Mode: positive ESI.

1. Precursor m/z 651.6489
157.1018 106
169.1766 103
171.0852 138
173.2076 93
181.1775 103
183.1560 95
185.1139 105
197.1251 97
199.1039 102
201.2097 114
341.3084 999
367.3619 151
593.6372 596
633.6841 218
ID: Low-mass fragments fit 157.1018 C12H13+. Elutes at 23.9 min.

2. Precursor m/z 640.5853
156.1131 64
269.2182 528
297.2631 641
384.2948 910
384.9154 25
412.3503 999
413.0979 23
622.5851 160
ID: Best ion formula, uncertain: C39H78NO5+. Much of the strong signal is not assigned to this ion. Elutes at 23.6 min.

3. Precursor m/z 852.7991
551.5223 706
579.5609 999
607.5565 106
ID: Best ion formula, uncertain: C53H106NO6+. Likely class: Glycerolipids. Elutes at 28.6 min.

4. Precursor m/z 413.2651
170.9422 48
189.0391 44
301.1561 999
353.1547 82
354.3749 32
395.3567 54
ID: The ion is C24H38NaO4+. Another ion of the same compound would help confirm this. Elutes at 26.8 min.

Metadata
Sample origin: Homo sapiens
Mass spectrometer: LTQ Velos ETD
Material: cerebrospinal fluid
Method: LC-MS/MS lipidomics, positive mode
Clinical group: reference population, no known metabolic disease
Study: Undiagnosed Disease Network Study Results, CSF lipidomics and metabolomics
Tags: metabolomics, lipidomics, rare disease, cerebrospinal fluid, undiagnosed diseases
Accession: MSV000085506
